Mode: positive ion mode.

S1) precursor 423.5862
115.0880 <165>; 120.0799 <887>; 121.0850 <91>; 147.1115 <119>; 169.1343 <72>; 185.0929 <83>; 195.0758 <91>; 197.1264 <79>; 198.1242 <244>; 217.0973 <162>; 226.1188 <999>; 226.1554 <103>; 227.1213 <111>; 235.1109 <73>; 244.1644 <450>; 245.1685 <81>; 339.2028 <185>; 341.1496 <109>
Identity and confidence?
By mass alone: 169.1343 C9H17N2O+, 120.0799 C8H10N+. Possible markers: 120.0799 (phenylalanine immonium). Retention 180 s.

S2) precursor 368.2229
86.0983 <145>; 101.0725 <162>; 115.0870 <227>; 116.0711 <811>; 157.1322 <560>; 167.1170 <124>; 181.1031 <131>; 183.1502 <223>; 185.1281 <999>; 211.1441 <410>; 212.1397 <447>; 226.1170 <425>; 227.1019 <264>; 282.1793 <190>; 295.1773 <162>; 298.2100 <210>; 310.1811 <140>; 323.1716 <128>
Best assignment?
By mass alone: 116.0711 C5H10NO2+, 115.0870 C5H11N2O+. Retention 194 s.

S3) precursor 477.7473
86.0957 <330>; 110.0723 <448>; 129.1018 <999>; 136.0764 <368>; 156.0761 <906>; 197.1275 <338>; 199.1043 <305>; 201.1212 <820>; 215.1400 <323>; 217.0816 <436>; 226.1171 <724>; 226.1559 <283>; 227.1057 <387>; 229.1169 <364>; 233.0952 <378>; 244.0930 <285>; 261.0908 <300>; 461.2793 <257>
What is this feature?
By mass alone: 156.0761 C6H10N3O2+, 136.0764 C8H10NO+, 86.0957 C5H12N+. Possible markers: 136.0764 (tyrosine immonium), 86.0957 (leucine or isoleucine immonium). Retention 183 s.

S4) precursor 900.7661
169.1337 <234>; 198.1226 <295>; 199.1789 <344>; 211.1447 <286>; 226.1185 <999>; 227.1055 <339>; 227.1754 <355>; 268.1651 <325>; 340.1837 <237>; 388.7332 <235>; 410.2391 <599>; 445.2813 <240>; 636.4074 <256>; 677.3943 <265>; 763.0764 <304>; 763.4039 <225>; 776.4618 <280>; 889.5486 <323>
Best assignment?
By mass alone: 169.1337 C9H17N2O+. Retention 242 s.

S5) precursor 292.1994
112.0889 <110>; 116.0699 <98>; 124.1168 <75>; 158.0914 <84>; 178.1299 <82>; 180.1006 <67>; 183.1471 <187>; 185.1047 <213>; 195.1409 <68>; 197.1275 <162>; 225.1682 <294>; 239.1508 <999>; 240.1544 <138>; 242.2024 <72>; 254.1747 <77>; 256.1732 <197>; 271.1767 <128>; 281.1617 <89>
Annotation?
By mass alone: 116.0699 C5H10NO2+. Retention 179 s.

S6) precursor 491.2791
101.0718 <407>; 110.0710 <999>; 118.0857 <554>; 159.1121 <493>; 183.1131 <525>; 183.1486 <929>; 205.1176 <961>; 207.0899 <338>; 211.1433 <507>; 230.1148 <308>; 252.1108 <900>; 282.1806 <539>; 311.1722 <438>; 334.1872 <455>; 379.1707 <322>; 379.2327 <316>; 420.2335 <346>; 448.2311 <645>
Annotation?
By mass alone: 118.0857 C5H12NO2+, 110.0710 C5H8N3+. Possible markers: 110.0710 (histidine immonium). Retention 210 s.

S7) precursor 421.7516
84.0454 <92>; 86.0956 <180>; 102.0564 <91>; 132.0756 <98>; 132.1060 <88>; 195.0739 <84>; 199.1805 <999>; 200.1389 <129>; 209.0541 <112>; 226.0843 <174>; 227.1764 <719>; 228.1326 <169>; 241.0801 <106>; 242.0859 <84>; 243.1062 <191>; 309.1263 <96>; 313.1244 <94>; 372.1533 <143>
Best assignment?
By mass alone: 86.0956 C5H12N+. Retention 224 s.

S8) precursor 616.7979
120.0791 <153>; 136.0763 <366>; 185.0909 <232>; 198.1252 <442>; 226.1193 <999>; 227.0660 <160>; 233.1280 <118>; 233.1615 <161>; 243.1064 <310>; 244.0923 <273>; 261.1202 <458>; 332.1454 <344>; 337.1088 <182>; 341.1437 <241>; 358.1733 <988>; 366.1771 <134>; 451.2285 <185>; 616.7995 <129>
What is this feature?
By mass alone: 136.0763 C8H10NO+. Possible markers: 136.0763 (tyrosine immonium). Retention 160 s.

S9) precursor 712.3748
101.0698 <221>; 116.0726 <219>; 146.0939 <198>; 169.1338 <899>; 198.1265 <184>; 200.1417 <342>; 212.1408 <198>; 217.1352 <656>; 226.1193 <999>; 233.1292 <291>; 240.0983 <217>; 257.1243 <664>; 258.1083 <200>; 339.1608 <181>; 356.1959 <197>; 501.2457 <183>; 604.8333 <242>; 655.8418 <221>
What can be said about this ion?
By mass alone: 169.1338 C9H17N2O+. Retention 236 s.

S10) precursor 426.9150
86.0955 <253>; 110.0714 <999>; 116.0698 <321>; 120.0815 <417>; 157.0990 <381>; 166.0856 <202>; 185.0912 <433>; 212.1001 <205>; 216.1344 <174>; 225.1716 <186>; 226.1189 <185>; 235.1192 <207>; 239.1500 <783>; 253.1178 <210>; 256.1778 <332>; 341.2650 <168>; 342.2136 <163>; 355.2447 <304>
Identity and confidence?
By mass alone: 120.0815 C8H10N+, 116.0698 C5H10NO2+. Possible markers: 120.0815 (phenylalanine immonium). Retention 213 s.

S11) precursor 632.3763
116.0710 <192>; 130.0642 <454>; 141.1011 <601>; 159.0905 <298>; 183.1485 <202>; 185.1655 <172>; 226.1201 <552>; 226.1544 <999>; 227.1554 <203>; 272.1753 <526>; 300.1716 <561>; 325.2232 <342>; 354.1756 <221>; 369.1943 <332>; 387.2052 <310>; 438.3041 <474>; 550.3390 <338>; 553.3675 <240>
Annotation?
By mass alone: 130.0642 C9H8N+, 116.0710 C5H10NO2+. Possible markers: 130.0642 (indole methylene). Retention 231 s.

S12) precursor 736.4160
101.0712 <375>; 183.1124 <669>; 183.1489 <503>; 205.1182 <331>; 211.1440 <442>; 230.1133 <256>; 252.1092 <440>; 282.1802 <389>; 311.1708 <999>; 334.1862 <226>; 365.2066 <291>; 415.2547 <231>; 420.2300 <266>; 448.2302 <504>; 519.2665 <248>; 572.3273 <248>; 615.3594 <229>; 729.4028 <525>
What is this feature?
By mass alone: 101.0712 C4H9N2O+. Retention 210 s.

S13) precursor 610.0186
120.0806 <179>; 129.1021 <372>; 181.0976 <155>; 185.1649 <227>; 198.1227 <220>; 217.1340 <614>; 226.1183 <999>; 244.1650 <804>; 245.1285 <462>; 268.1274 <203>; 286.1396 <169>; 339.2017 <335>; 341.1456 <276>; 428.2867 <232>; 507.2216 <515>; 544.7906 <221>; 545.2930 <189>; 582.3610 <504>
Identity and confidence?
By mass alone: 120.0806 C8H10N+. Possible markers: 120.0806 (phenylalanine immonium). Retention 237 s.

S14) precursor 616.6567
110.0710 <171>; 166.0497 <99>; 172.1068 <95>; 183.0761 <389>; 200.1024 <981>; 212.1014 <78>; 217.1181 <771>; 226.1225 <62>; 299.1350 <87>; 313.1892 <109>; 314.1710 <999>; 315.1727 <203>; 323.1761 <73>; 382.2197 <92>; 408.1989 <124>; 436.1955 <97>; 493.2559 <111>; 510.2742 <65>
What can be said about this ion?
By mass alone: 110.0710 C5H8N3+. Possible markers: 110.0710 (histidine immonium). Retention 174 s.

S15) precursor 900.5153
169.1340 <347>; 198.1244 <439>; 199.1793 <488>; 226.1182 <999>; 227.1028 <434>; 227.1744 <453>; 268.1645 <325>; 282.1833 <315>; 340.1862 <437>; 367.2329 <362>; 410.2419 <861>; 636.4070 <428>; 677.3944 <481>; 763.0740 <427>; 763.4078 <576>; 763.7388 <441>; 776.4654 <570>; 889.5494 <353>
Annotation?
By mass alone: 169.1340 C9H17N2O+. Retention 240 s.

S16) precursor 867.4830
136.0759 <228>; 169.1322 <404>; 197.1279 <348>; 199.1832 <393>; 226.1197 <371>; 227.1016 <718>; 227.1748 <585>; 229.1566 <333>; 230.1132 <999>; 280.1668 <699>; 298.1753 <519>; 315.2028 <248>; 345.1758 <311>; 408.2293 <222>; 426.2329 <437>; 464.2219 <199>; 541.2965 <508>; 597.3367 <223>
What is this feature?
By mass alone: 136.0759 C8H10NO+. Possible markers: 136.0759 (tyrosine immonium). Retention 221 s.

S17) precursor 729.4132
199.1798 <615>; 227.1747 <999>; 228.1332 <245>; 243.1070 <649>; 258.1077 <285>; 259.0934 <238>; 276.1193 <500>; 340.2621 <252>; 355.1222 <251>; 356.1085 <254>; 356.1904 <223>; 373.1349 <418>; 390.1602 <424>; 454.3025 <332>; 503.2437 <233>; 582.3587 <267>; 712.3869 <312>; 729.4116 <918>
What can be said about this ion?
Mass differences fit NH3 to 712.3869. Tentative formulas, best first: C31H61N4O15+ 0.45. Retention 189 s.

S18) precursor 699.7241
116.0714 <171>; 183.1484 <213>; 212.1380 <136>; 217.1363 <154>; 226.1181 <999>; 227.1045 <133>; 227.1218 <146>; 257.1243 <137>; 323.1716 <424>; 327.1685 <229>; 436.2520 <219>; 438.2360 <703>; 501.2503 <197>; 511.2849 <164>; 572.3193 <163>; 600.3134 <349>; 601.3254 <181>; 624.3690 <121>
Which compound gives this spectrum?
By mass alone: 116.0714 C5H10NO2+. Retention 237 s.

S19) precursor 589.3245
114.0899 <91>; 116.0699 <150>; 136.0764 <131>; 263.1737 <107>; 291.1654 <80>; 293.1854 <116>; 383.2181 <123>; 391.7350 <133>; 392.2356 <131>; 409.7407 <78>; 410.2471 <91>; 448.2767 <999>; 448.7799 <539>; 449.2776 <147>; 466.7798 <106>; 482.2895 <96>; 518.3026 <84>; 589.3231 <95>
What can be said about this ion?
By mass alone: 136.0764 C8H10NO+, 116.0699 C5H10NO2+. Retention 183 s.

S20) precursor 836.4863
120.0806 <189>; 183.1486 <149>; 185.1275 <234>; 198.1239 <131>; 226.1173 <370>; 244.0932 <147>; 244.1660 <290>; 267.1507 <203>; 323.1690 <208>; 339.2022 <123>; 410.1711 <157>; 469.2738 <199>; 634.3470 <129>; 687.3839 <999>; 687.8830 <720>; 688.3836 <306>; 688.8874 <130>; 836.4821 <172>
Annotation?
By mass alone: 120.0806 C8H10N+. Possible markers: 120.0806 (phenylalanine immonium). Retention 238 s.

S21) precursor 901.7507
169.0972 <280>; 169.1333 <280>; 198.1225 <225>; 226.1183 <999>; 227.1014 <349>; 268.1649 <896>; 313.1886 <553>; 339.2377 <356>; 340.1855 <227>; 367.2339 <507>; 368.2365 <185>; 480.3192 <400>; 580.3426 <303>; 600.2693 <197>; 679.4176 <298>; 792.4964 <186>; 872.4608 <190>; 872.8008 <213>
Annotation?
By mass alone: 169.0972 C8H13N2O2+. Retention 229 s.

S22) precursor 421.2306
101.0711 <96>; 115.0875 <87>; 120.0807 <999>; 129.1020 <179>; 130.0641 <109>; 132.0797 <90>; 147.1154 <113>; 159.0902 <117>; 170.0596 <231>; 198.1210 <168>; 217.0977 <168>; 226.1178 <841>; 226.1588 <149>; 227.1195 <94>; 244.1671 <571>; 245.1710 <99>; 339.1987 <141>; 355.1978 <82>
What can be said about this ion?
By mass alone: 120.0807 C8H10N+, 101.0711 C4H9N2O+. Possible markers: 120.0807 (phenylalanine immonium). Retention 181 s.

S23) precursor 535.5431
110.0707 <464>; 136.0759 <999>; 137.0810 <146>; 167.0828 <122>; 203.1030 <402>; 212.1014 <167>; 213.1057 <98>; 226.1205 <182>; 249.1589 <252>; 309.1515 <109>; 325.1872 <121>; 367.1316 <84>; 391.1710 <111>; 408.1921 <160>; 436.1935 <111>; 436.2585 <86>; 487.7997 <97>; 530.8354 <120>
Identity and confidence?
By mass alone: 136.0759 C8H10NO+, 110.0707 C5H8N3+. Possible markers: 136.0759 (tyrosine immonium), 110.0707 (histidine immonium). Retention 204 s.

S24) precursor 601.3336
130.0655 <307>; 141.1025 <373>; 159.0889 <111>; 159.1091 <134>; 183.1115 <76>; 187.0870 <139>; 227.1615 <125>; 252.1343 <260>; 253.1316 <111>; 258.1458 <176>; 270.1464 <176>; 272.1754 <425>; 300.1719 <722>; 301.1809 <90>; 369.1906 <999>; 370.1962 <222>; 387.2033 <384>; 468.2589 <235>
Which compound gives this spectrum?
Ion formula probably C30H45N6O7+. Retention 223 s.
Peaks:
130.0655 = C9H8N+
141.1025 = C7H13N2O+
187.0870 = C11H11N2O+
227.1615 = C9H19N6O+
252.1343 = C12H18N3O3+
272.1754 = C16H22N3O+
301.1809 = C19H25O3+
387.2033 = C20H27N4O4+
468.2589 = C25H34N5O4+

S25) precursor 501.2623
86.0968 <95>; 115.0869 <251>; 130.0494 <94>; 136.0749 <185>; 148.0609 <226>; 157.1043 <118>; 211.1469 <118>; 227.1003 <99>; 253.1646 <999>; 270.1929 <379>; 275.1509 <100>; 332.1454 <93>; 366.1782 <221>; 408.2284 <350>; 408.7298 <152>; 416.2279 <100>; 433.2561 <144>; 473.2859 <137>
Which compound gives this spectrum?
By mass alone: 130.0494 C5H8NO3+, 115.0869 C5H11N2O+, 86.0968 C5H12N+. Retention 171 s.

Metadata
Organism or sample type: Homo sapiens
Instrument: maXis
Study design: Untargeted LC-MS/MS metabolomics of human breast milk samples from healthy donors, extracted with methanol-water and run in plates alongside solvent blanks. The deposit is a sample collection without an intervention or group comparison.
This injection: material: breast milk; method: positive ESI, C18 RP-UPLC, maXis Impact, 5 uL injection; clinical group: healthy; extract: methanol-water (4:1)
Keywords: breast milk, GNPS, SEED CMI
MassIVE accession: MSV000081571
